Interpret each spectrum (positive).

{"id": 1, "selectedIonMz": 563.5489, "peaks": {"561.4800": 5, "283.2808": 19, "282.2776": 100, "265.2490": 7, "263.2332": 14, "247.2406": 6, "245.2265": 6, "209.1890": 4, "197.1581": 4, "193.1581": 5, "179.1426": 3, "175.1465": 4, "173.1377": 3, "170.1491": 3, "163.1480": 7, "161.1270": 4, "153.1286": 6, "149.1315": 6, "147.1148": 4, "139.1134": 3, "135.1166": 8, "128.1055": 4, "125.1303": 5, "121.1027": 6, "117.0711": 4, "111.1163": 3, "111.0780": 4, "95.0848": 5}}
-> Tentatively the lipid FA 18:1 amide (C18H35NO, [2M+H]+). This ion alone may not settle the call. Eluted at 7.7 min.
Annotated peaks: 282.2776 = C18H36NO+ | 247.2406 = C18H31+ | 245.2265 = C18H29+ | 209.1890 = C14H25O+ | 193.1581 = C13H21O+ | 163.1480 = C12H19+ | 161.1270 = C7H17N2O2+ | 149.1315 = C11H17+ | 135.1166 = C10H15+ | 95.0848 = C7H11+

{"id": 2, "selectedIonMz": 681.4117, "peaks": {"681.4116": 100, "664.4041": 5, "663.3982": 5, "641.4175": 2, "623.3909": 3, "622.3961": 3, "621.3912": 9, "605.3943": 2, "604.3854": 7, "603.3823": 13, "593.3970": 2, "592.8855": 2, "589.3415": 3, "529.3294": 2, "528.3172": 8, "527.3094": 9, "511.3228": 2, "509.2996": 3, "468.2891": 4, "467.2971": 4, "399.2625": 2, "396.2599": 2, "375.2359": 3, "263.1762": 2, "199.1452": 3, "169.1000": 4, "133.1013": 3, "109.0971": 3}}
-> Ion formula probably C42H58NaO6+. Eluted at 7.9 min.
Chance of each structure for C42H58O6 [M+Na]+: 25% Fucoxanthin, CC(=O)OC1CC(C)(C)C(=C=CC(C)=CC=CC(C)=CC=CC=C(C)C=CC=C(C)C(=O)CC23OC2(C)CC(O)CC3(C)C)C(C)(O)C1 | 75% none of these
Annotated peaks: 681.4116 = C42H58NaO6+ (precursor) | 664.4041 = C42H57NaO5+• | 663.3982 = C42H56NaO5+ (loss of H2O) | 604.3854 = C40H53NaO3+• | 603.3823 = C42H51O3+ (loss of H7NaO3) | 528.3172 = C33H45NaO4+• | 527.3094 = C33H44NaO4+ (loss of C9H14O2) | 509.2996 = C33H42NaO3+ (loss of C9H16O3) | 399.2625 = C27H36NaO+ | 169.1000 = C13H13+ | 133.1013 = C10H13+

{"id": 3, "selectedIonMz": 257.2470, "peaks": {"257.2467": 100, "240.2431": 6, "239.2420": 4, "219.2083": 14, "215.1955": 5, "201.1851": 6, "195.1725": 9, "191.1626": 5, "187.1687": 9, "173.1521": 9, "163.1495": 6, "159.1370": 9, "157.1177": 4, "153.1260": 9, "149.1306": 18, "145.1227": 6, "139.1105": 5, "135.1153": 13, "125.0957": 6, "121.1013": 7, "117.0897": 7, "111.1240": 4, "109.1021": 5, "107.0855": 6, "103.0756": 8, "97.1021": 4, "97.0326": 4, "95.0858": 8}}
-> The ion is C16H33O2+. Eluted at 8.2 min.

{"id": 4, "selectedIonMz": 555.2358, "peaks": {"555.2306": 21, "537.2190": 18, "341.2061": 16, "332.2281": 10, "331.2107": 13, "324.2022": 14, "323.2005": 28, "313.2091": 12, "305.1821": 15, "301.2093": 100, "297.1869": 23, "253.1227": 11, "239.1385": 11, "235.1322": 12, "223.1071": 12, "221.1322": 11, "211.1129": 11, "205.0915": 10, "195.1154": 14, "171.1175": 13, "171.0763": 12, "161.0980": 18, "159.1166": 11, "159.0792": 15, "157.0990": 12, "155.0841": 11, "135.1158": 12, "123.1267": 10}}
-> Ion formula probably C33H32N4NaO3+. This ion alone may not settle the call. Eluted at 8.2 min.

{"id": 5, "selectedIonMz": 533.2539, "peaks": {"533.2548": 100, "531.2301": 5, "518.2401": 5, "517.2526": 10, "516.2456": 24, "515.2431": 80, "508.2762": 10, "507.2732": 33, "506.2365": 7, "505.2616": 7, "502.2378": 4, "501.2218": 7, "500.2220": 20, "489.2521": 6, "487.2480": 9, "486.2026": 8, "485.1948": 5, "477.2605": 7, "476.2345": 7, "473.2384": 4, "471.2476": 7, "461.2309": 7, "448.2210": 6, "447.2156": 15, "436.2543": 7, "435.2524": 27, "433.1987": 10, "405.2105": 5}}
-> C33H33N4O3+; most likely C33H32N4O3 as [M+H]+. No structure assigned. Likely class: Tetrapyrroles and derivatives. This scan alone may not settle the call. Eluted at 8.3 min.
Annotated peaks: 533.2548 = C33H33N4O3+ (precursor) | 515.2431 = C33H31N4O2+ (loss of H2O) | 487.2480 = C32H31N4O+ (loss of CH2O2) | 485.1948 = C31H25N4O2+ (loss of C2H8O) | 461.2309 = C30H29N4O+ (loss of C3H4O2) | 447.2156 = C29H27N4O+ (loss of C4H6O2) | 435.2524 = C29H31N4+ (loss of C4H2O3) | 433.1987 = C28H25N4O+ (loss of C5H8O2)

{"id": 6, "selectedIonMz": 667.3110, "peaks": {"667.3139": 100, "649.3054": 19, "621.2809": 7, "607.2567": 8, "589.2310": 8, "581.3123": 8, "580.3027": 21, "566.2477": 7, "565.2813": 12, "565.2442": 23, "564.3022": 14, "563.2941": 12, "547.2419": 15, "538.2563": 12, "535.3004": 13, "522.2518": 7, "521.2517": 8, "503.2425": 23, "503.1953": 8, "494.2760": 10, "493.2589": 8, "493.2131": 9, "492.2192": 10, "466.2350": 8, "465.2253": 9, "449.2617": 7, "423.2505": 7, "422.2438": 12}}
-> Ion formula probably C38H43N4O7+. Eluted at 9.2 min.
Chance of each structure for C38H42N4O7 [M+H]+: 10% CCCOC(=O)CCC1C2=NC(=CC3=NC(=CC4=NC(=CC5=NC6=C2C(O)(C(=O)OC)OC(=O)C6=C5C)C(CC)=C4C)C(CC)=C3C)C1C (in silico) | 90% none of these
Annotated peaks: 667.3139 = C38H43N4O7+ (precursor) | 621.2809 = C37H39N3O6+• | 607.2567 = C37H37NO7+• | 589.2310 = C36H33N2O6+ (loss of C2H10N2O) | 581.3123 = C35H41N4O4+ (loss of C3H2O3) | 565.2813 = C34H37N4O4+ (loss of C4H6O3) | 565.2442 = C33H33N4O5+ (loss of C5H10O2) | 547.2419 = C31H35N2O7+ (loss of C7H8N2) | 538.2563 = C34H36NO5+ (loss of C4H7N3O2) | 522.2518 = C36H32N3O+ (loss of C2H11NO6) | 503.1953 = C32H27N2O4+ (loss of C6H16N2O3) | 492.2192 = C35H28N2O+• | 466.2350 = C31H32NO3+ | 423.2505 = C27H35O4+

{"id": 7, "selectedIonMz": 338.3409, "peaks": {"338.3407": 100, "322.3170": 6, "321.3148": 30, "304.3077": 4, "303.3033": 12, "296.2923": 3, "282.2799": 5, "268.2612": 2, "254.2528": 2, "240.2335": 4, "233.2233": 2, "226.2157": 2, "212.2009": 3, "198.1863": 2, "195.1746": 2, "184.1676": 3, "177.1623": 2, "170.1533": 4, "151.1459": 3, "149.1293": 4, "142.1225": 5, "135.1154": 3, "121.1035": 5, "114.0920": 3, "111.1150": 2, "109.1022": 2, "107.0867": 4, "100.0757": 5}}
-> Tentatively the lipid FA 22:1 amide (C22H43NO, [M+H]+). Eluted at 9.4 min.
Annotated peaks: 338.3407 = C22H44NO+ (precursor) | 321.3148 = C22H41O+ (loss of NH3) | 303.3033 = C22H39+ (loss of H2O + NH3) | 296.2923 = C19H38NO+ (loss of C3H6) | 268.2612 = C17H34NO+ (loss of C5H10) | 226.2157 = C14H28NO+ (loss of C8H16) | 212.2009 = C13H26NO+ (loss of C9H18) | 195.1746 = C13H23O+ (loss of C9H21N) | 177.1623 = C13H21+ (loss of C9H23NO) | 170.1533 = C10H20NO+ (loss of C12H24) | 142.1225 = C8H16NO+ (loss of C14H28) | 114.0920 = C6H12NO+ | 100.0757 = C5H10NO+

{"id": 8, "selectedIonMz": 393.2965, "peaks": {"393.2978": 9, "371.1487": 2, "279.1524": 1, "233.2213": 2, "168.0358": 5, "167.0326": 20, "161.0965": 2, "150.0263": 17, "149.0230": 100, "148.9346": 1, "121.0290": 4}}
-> C22H42NaO4+; most likely C22H42O4 as [M+Na]+. No structure assigned. Eluted at 9.5 min.

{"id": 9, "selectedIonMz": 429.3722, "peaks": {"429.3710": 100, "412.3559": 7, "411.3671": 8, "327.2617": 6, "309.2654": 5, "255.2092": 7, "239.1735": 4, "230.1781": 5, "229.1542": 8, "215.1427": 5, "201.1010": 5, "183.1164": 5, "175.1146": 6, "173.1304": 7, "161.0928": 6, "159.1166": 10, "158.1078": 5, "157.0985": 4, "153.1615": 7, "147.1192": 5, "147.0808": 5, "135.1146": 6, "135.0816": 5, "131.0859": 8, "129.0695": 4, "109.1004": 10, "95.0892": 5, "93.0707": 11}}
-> The ion is C29H49O2+. Eluted at 9.6 min.

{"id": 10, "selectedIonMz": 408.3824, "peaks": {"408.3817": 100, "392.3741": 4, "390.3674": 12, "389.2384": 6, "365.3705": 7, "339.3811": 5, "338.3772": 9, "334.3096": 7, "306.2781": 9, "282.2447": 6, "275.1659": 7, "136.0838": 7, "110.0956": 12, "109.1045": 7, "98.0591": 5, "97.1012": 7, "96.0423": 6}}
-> Ion formula probably C26H50NO2+. This ion alone may not settle the call. Eluted at 9.8 min.

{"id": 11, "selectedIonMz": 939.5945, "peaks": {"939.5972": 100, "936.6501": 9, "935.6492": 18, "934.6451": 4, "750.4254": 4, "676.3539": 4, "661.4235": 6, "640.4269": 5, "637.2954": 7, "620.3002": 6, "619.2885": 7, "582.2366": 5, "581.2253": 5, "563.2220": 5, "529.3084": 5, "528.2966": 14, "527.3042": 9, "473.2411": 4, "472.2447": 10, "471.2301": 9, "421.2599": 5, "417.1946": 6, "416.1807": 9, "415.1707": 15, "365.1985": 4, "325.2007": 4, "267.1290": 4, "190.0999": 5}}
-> Ion formula probably C56H84NaO10+. This scan alone may not settle the call. Eluted at 10.1 min.
Annotated peaks: 939.5972 = C56H84NaO10+ (precursor) | 750.4254 = C42H63NaO10+• | 676.3539 = C38H53NaO9+• | 640.4269 = C37H61NaO7+• | 563.2220 = C30H36NaO9+ | 529.3084 = C36H42NaO2+ | 473.2411 = C32H34NaO2+ | 472.2447 = C27H36O7+• | 415.1707 = C21H28NaO7+ | 325.2007 = C18H29O5+

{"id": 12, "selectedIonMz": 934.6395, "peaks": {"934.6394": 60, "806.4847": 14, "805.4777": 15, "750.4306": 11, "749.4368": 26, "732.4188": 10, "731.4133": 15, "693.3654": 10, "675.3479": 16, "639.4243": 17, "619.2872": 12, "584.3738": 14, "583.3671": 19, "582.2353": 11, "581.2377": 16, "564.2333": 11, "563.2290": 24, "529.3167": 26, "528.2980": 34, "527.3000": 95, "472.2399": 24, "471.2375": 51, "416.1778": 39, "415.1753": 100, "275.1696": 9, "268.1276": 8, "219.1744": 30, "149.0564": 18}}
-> Ion formula probably C56H88NO10+. This ion alone may not settle the call. Eluted at 10.1 min.
Annotated peaks: 934.6394 = C56H88NO10+ (precursor) | 806.4847 = C47H68NO10+ (loss of C9H20) | 750.4306 = C44H62O10+• | 639.4243 = C39H59O7+ | 584.3738 = C38H50NO4+ | 583.3671 = C31H53NO9+• | 581.2377 = C32H37O10+ | 527.3000 = C31H43O7+ | 471.2375 = C27H35O7+ | 415.1753 = C23H27O7+ | 219.1744 = C15H23O+

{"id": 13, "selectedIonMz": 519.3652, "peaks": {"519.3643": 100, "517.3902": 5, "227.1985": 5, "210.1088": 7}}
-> Ion formula probably C29H52NaO6+. This scan alone may not settle the call. Eluted at 10.2 min.

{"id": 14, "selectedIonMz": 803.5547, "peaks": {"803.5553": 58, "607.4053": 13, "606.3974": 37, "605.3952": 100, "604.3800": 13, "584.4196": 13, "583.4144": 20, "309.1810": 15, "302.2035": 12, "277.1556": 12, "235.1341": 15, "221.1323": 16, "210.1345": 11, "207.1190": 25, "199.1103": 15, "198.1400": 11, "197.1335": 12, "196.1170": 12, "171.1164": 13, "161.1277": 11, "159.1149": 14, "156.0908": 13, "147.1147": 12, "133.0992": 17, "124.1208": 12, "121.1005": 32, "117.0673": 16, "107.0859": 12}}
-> Ion formula probably C49H75N2O7+. Eluted at 10.4 min.
Chance of each structure for C49H74N2O7 [M+H]+: 38% C=C(C=CC=C(CO)C1CCC2(C(CCCO)C(=C(C)C=O)CCC2(O)CCNC)C1O)C1CC=C(C)C(O)NC(CCOC)(C2CCCC2)Cc2cccc(c2)C1 | 62% none of these
Annotated peaks: 803.5553 = C49H75N2O7+ (precursor) | 607.4053 = C37H55N2O5+ (loss of C12H20O2) | 605.3952 = C37H53N2O5+ (loss of C12H22O2) | 583.4144 = C40H55O3+ | 309.1810 = C16H25N2O4+ | 302.2035 = C23H26+• | 235.1341 = C17H17N+• | 221.1323 = C17H17+ | 210.1345 = C11H18N2O2+• | 199.1103 = C14H15O+ | 198.1400 = C15H18+• | 196.1170 = C7H18NO5+ | 171.1164 = C13H15+ | 161.1277 = C7H17N2O2+ | 121.1005 = C9H13+ | 107.0859 = C8H11+

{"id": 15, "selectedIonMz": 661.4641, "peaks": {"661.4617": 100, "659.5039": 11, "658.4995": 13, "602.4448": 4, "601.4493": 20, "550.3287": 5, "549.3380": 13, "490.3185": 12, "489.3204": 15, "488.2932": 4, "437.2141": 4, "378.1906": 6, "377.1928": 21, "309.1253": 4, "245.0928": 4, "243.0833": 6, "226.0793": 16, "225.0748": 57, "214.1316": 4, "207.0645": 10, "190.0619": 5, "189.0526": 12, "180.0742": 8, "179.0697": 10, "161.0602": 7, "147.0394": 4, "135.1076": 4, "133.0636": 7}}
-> C37H66NaO8+; most likely C37H66O8 as [M+Na]+. No structure assigned. This scan alone may not settle the call. Eluted at 11.0 min.
Annotated peaks: 661.4617 = C37H66NaO8+ (precursor) | 549.3380 = C29H50NaO8+ (loss of C8H16) | 437.2141 = C21H34NaO8+ | 377.1928 = C19H30NaO6+ | 243.0833 = C9H16NaO6+ | 225.0748 = C11H13O5+ | 207.0645 = C11H11O4+ | 189.0526 = C9H10NaO3+ | 179.0697 = C10H11O3+ | 161.0602 = C10H9O2+ | 133.0636 = C9H9O+

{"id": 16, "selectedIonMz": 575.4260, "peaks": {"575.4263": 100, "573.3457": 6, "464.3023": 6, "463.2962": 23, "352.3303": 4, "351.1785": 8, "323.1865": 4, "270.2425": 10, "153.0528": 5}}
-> Ion formula probably C33H60NaO6+. This scan alone may not settle the call. Eluted at 11.1 min.

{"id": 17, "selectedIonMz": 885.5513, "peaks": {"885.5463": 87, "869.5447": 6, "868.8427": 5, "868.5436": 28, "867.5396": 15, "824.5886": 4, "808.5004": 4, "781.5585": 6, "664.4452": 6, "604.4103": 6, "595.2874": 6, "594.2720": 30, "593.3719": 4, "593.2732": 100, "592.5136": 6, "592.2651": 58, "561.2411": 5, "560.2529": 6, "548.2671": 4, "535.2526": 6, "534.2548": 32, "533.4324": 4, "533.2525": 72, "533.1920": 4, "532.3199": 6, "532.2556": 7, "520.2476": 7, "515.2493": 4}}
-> Ion formula probably C55H73N4O6+. This scan alone may not settle the call. Eluted at 11.4 min.
Chance of each structure for C55H72N4O6 [M+H]+: 14% Pheophytin-b, C=Cc1c(C)c2cc3nc(c4c5[nH]c(cc6nc(cc1[nH]2)C(C=O)=C6CC)c(C)c5C(=O)C4C(=O)OC)C(CCC(=O)OCC=C(C)CCCC(C)CCCC(C)CCCC(C)C)C3C | 6% C=CC1=C(C)c2cc3[nH]c(c4c5nc(cc6[nH]c(cc1n2)c(C=O)c6CC)C(C)=C5C(=O)C4C(=O)OC)C(CCC(=O)OCC=C(C)CCCC(C)CCCC(C)CCCC(C)C)C3C | 3% CCC1=C(C)c2cc3[nH]c(cc4nc(c5c6[nH]c(cc1n2)c(C)c6C(O)=C5C(=O)OC)C(CCC(=O)OCC=C(C)CCCC(C)CCCC(C)CCCC(C)C)=C4C)c(C)c3C(C)=O | 3% C=CC1=C(CO)c2cc3[nH]c(cc4nc(c5c6[nH]c(cc1n2)c(C)c6C(O)=C5C(=O)OC)C(CCC(=O)OCC=C(C)CCCC(C)CCCC(C)CCCC(C)C)C4C)c(C)c3C=C | 3% C=Cc1c(C=O)c2cc3nc(c4c5[nH]c(cc6nc(cc1[nH]2)C(C)=C6CC)c(C)c5C(O)=C4C(=O)OC)C(CCC(=O)OCC=C(C)CCCC(C)CCCC(C)CCCC(C)C)C3C | 71% none of these
Annotated peaks: 885.5463 = C55H73N4O6+ (precursor) | 868.5436 = C55H72N4O5+• | 867.5396 = C55H71N4O5+ (loss of H2O) | 808.5004 = C53H66N3O4+ (loss of C2H7NO2) | 664.4452 = C43H58N3O3+ | 595.2874 = C35H39N4O5+ | 593.2732 = C35H37N4O5+ | 592.2651 = C37H38NO6+ | 560.2529 = C35H34N3O4+ | 535.2526 = C29H35N4O6+ | 533.2525 = C33H33N4O3+ | 532.3199 = C37H42NO2+ | 520.2476 = C34H34NO4+

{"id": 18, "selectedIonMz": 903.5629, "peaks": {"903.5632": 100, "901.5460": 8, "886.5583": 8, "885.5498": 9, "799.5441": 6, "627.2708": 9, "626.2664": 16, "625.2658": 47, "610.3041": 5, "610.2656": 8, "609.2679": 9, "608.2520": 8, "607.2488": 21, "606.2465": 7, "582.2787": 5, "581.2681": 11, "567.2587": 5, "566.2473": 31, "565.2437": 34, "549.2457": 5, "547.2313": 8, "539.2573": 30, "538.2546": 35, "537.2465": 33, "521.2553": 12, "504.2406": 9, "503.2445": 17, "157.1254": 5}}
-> Ion formula probably C55H75N4O7+. This spectrum alone may not be enough to confirm it. Eluted at 11.7 min.
Chance of each structure for C55H74N4O7 [M+H]+: 11% C=Cc1c(C)c2cc3nc(c4c5nc(cc6[nH]c(cc1[nH]2)c(C)c6CC)C(C)=C5C(=O)OC4(O)C(=O)OC)C(CCC(=O)OCC=C(C)CCCC(C)CCCC(C)CCCC(C)C)C3C | 89% none of these
Annotated peaks: 903.5632 = C55H75N4O7+ (precursor) | 886.5583 = C55H74N4O6+• | 885.5498 = C55H73N4O6+ (loss of H2O) | 625.2658 = C35H37N4O7+ | 610.2656 = C36H38N2O7+• | 609.2679 = C35H37N4O6+ | 606.2465 = C37H36NO7+ | 582.2787 = C34H38N4O5+• | 567.2587 = C33H35N4O5+ | 565.2437 = C33H33N4O5+ | 547.2313 = C33H31N4O4+ | 539.2573 = C38H35O3+ | 537.2465 = C32H33N4O4+ | 521.2553 = C32H33N4O3+ | 504.2406 = C33H32N2O3+• | 503.2445 = C32H31N4O2+

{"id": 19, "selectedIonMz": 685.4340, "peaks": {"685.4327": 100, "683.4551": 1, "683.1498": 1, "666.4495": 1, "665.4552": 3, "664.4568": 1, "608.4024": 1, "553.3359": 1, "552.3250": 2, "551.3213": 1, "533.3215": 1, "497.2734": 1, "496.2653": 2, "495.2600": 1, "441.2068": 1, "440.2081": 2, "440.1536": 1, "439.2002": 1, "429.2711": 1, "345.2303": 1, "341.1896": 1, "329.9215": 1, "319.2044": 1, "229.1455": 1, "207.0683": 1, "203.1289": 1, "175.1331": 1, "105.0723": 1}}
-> Ion formula probably C42H63NaO4P+. This ion alone may not settle the call. Eluted at 11.7 min.

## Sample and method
Source: Alcyonacea (coral)
Instrument: maXis 4G
Preparation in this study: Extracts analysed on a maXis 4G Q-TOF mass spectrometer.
Sample: method: maXis 4G, LC-MS/MS; material: coral extract
Data set: SIO coral
Accession: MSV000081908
